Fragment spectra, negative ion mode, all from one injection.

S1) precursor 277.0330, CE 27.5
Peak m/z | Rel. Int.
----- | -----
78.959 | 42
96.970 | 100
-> Ion formula C6H14O10P-; adduct and structure open.
Annotated peaks: 78.959 O3P- (C6H14O7 lost); 96.970 H2O4P- (C6H12O6 lost)
Ranked candidates: Xylitol 5-phosphate, O=P(O)(O)OCC(O)C(O)C(O)CO as [M+HCOO]-, p=0.30; O=P(O)(O)OC(O)C(O)C(O)C(O)C(O)CO as [M-H]-, p=0.09; other, p=0.61

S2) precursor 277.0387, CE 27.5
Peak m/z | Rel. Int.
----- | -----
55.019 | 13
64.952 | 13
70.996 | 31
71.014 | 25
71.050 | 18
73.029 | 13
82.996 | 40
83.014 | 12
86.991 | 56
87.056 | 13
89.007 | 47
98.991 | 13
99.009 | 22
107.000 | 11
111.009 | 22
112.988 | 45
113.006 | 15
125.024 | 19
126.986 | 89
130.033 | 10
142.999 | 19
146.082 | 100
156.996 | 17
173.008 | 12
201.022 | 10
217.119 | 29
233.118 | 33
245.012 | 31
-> Likely formula C10H14O7S ([M-H]-, ion C10H13O7S-).
Annotated peaks: 55.019 C3H3O-; 70.996 C3H3S-; 71.014 C3H3O2-; 71.050 C4H7O-; 73.029 C3H5O2-; 82.996 C4H3S- (C6H10O7 lost); 83.014 C4H3O2- (C6H10O5S lost); 86.991 C3H3OS- (C7H10O6 lost); 89.007 C3H5OS- (C7H8O6 lost); 98.991 C4H3OS- (C6H10O6 lost); 99.009 C4H3O3- (C6H10O4S lost); 107.000 C2H3O5- (C8H10O2S lost); 111.009 C5H3O3- (C5H10O4S lost); 112.988 C4HO4- (C6H12O3S lost); 113.006 C5H5OS- (C5H8O6 lost); 125.024 C6H5O3- (C4H8O4S lost); 126.986 C5H3O2S- (C5H10O5 lost); 142.999 C5H3O5- (C5H10O2S lost); 156.996 C6H5O3S- (C4H8O4 lost); 201.022 C8H9O4S- (C2H4O3 lost); 245.012 C9H9O6S- (CH4O lost)

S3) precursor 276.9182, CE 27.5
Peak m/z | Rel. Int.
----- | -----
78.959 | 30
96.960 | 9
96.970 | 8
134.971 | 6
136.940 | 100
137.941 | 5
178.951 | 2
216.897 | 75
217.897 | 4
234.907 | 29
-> Likely inorganic or metal-containing ion.

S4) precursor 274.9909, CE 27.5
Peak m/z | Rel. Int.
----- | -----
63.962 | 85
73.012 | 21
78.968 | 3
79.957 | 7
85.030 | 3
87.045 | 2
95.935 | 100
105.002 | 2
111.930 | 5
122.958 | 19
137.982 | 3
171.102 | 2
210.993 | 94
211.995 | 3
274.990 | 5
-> Likely inorganic or metal-containing ion.

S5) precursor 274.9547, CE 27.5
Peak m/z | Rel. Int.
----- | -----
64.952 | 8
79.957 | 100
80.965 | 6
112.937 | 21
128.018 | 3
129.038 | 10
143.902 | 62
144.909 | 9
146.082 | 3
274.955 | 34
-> Likely inorganic or metal-containing ion.

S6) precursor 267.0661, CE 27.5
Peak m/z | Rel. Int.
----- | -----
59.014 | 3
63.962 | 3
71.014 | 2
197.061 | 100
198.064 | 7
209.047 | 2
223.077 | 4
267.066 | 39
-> Likely formula C16H12O4 ([M-H]-, ion C16H11O4-). Class: Benzene and substituted derivatives.
Annotated peaks: 197.061 C13H9O2- (C3H2O2 lost); 223.077 C15H11O2- (CO2 lost); 267.066 C16H11O4- (precursor)

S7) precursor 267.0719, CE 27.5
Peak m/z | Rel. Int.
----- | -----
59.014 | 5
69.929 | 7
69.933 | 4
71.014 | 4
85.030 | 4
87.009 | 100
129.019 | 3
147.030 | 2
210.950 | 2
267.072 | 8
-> Tentatively deamino-beta-neuraminic acid, O=C(O)C1(O)CC(O)C(O)C(C(O)C(O)CO)O1 (C9H16O9, [M-H]-).
Annotated peaks: 59.014 C2H3O2-; 85.030 C4H5O2- (C5H10O7 lost); 87.009 C3H3O3- (C6H12O6 lost); 267.072 C9H15O9- (precursor)
Ranked candidates for C9H16O9 [M-H]-: deamino-beta-neuraminic acid, O=C(O)C1(O)CC(O)C(O)C(C(O)C(O)CO)O1, p=0.61; siaX, O=C(O)C(=O)CC(O)C(O)C(O)C(O)C(O)CO, p=0.18; other, p=0.21

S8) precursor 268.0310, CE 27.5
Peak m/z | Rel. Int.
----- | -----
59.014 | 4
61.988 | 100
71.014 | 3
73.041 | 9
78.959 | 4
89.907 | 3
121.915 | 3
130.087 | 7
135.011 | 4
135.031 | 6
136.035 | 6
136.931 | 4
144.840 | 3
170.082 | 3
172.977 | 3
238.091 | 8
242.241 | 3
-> Ranked ion formulas (unconfirmed): C7H10NO10- (32% of fragment height).

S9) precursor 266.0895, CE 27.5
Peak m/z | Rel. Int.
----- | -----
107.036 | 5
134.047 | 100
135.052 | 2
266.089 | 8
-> Likely Adenosine, Nc1ncnc2c1ncn2C1OC(CO)C(O)C1O (C10H13N5O4, [M-H]-).
Annotated peaks: 107.036 C4H3N4- (C6H9NO4 lost); 134.047 C5H4N5- deprotonated adenine; 266.089 C10H12N5O4- (precursor)
Ranked candidates for C10H13N5O4 [M-H]-: Adenosine, Nc1ncnc2c1ncn2C1OC(CO)C(O)C1O, p=0.78; other, p=0.22

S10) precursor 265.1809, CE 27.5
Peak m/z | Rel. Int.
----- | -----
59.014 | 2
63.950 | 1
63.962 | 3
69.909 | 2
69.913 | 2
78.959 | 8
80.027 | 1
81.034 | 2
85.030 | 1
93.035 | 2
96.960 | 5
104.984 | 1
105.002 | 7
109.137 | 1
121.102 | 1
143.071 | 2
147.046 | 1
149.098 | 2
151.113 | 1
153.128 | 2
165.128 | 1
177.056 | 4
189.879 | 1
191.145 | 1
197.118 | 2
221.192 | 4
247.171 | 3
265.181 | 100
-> Ion formula C16H25O3-; adduct and structure open.

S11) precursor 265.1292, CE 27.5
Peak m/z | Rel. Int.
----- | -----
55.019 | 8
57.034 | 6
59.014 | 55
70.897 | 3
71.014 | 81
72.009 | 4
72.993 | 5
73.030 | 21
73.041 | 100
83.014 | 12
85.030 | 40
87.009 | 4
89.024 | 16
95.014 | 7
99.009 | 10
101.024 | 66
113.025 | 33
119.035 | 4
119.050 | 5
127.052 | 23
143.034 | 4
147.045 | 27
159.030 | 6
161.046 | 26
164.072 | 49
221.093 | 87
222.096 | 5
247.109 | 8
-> Likely formula C11H22O7 ([M-H]-, ion C11H21O7-).
Annotated peaks: 55.019 C3H3O-; 57.034 C3H5O-; 59.014 C2H3O2-; 71.014 C3H3O2- (C8H18O5 lost); 72.993 C2HO3- (C9H20O4 lost); 73.030 C3H5O2- (C8H16O5 lost); 83.014 C4H3O2- (C7H18O5 lost); 85.030 C4H5O2- (C7H16O5 lost); 89.024 C3H5O3- (C8H16O4 lost); 95.014 C5H3O2- (C6H18O5 lost); 99.009 C4H3O3- (C7H18O4 lost); 101.024 C4H5O3- (C7H16O4 lost); 113.025 C5H5O3- (C6H16O4 lost); 119.050 C8H7O- (C3H14O6 lost); 147.045 C9H7O2- (C2H14O5 lost); 161.046 C6H9O5- (C5H12O2 lost)

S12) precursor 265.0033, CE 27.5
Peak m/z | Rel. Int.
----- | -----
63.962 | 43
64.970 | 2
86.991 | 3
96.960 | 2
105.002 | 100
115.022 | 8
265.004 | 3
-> Likely formula C9H14O3S3 ([M-H]-, ion C9H13O3S3-).
Annotated peaks: 105.002 C3H5O2S- (C6H8OS2 lost); 115.022 C5H7OS- (C4H6O2S2 lost); 265.004 C9H13O3S3- (precursor)

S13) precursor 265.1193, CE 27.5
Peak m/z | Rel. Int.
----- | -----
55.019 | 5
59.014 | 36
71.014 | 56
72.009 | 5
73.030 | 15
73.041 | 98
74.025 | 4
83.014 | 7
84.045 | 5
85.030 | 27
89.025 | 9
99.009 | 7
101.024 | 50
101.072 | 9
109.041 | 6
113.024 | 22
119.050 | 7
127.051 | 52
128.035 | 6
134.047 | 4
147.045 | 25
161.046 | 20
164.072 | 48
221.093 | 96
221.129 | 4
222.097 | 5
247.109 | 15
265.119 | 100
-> Tentatively H-Thr-Phe-OH, CC(O)C(N)C(=O)NC(Cc1ccccc1)C(=O)O or a related isomer (C13H18N2O4, [M-H]-).
Annotated peaks: 55.019 C3H3O-; 59.014 C2H3O2-; 71.014 C3H3O2- (C10H14N2O2 lost); 72.009 C2H2NO2- (C11H15NO2 lost); 73.030 C3H5O2- (C10H12N2O2 lost); 73.041 C2H5N2O- (C11H12O3 lost); 74.025 C2H4NO2- (C11H13NO2 lost); 83.014 C4H3O2- (C9H14N2O2 lost); 84.045 C4H6NO- (C9H11NO3 lost); 85.030 C4H5O2- (C9H12N2O2 lost); 89.025 C3H5O3- (C10H12N2O lost); 99.009 C4H3O3- (C9H14N2O lost); 101.024 C4H5O3- (C9H12N2O lost); 101.072 C4H9N2O- (C9H8O3 lost); 109.041 C5H5N2O- (C8H12O3 lost); 113.024 C5H5O3- (C8H12N2O lost); 119.050 C8H7O- (C5H10N2O3 lost); 127.051 C5H7N2O2- (C8H10O2 lost); 128.035 C5H6NO3- (C8H11NO lost); 134.047 C4H8NO4- (C9H9N lost); 147.045 C9H7O2- (C4H10N2O2 lost); 164.072 C9H10NO2- (C4H7NO2 lost); 221.093 C11H13N2O3- (C2H4O lost); 247.109 C13H15N2O3- (H2O lost); 265.119 C13H17N2O4- (precursor)
Ranked candidates for C13H18N2O4 [M-H]-: H-Thr-Phe-OH, CC(O)C(N)C(=O)NC(Cc1ccccc1)C(=O)O, p=0.18; other, p=0.82

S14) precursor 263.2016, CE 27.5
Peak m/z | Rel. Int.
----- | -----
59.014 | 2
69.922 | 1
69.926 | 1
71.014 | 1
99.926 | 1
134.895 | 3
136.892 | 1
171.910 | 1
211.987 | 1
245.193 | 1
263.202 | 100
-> Tentative composition C17H27O2-.

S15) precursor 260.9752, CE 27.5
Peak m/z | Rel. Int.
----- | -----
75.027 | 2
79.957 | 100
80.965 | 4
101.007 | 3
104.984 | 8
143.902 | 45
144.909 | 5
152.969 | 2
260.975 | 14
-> Likely inorganic or metal-containing ion.

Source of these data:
Study organism: Allium macrostemon
Instrument: Q Exactive
Dataset: Reference metabolome of Allium macrostemon, several tissues, redundant spectra removed
